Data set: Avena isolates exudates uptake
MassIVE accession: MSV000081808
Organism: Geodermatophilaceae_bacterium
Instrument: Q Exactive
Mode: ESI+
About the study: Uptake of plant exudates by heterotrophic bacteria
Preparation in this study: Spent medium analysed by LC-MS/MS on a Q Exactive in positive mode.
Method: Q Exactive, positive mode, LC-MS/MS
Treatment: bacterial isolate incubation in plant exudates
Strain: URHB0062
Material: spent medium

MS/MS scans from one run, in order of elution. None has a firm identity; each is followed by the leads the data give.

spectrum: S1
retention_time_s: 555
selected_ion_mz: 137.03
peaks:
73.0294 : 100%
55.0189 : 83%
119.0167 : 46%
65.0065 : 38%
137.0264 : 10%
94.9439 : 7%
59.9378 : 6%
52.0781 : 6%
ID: Unknown.

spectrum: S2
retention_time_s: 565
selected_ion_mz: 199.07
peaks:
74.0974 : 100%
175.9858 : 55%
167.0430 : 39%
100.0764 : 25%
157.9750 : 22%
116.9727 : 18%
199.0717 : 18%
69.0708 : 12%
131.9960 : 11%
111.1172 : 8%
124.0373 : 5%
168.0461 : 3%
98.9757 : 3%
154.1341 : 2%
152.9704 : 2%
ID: Small ions: 74.0974 C4H12N+.

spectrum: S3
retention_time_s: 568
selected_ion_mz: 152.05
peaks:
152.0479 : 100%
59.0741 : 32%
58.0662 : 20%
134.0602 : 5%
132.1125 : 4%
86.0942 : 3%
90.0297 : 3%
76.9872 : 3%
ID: Small ions: 58.0662 C3H8N+.

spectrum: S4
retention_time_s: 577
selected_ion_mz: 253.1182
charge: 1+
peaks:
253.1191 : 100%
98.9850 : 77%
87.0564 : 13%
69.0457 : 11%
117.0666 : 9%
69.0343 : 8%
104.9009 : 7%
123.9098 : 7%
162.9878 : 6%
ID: Small ions: 87.0564 C3H7N2O+, 69.0457 C3H5N2+, 69.0343 C4H5O+.

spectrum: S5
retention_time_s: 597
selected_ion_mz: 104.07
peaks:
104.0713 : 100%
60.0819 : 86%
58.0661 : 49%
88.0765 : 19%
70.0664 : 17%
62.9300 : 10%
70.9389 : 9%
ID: Small ions: 88.0765 C4H10NO+, 70.0664 C4H8N+, 60.0819 C3H10N+, 58.0661 C3H8N+. Possible markers: 70.0664 (proline immonium).

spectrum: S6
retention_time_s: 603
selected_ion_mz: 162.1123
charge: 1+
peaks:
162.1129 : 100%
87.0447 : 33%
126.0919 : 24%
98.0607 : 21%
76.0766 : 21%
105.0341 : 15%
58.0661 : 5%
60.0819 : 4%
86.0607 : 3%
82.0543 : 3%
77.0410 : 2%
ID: Small ions: 87.0447 C4H7O2+, 86.0607 C4H8NO+, 76.0766 C3H10NO+, 60.0819 C3H10N+, 58.0661 C3H8N+. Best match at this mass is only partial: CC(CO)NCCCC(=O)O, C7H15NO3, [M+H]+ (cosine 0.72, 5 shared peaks).

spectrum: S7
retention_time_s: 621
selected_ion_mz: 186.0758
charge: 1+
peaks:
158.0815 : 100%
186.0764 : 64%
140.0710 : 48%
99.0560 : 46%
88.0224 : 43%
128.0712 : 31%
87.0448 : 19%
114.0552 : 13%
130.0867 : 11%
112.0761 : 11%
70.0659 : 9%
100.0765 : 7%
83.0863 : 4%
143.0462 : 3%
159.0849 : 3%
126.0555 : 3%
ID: Small ions: 114.0552 C5H8NO2+, 100.0765 C5H10NO+, 87.0448 C4H7O2+, 70.0659 C4H8N+.

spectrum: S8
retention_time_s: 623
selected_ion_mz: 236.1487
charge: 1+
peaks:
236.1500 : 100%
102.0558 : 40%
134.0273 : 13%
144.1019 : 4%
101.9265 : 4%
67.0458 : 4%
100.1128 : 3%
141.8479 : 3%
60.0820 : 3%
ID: Small ions: 102.0558 C4H8NO2+, 100.1128 C6H14N+, 60.0820 C3H10N+.

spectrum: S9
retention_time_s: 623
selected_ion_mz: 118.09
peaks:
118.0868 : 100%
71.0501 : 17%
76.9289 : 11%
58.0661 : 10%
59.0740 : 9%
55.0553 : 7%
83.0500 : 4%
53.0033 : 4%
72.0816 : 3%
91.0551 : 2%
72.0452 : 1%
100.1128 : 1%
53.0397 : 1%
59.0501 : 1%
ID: Not annotated.

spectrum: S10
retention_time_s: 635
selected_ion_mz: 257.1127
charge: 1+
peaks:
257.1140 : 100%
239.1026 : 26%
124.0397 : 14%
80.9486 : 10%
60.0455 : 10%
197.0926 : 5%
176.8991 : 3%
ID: Small ions: 60.0455 C2H6NO+.

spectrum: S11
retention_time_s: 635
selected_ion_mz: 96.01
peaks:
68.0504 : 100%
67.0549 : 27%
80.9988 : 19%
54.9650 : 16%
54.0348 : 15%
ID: No confident match or formula.

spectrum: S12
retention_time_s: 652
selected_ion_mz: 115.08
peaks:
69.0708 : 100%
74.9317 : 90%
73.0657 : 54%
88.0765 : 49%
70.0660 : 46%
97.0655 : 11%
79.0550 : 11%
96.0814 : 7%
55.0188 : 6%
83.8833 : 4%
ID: Unassigned.

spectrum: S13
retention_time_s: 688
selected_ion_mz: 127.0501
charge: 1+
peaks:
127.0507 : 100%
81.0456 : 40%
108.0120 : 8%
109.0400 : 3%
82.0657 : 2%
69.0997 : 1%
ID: Small ions: 109.0400 C5H5N2O+, 81.0456 C4H5N2+.

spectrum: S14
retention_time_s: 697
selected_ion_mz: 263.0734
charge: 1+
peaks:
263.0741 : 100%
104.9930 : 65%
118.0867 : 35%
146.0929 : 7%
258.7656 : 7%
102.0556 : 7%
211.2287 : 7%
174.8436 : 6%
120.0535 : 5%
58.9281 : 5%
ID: Unassigned.

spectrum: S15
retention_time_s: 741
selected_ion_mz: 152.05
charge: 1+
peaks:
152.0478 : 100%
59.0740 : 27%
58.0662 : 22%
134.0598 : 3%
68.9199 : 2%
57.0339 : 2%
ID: Small ions: 58.0662 C3H8N+, 57.0339 C3H5O+.
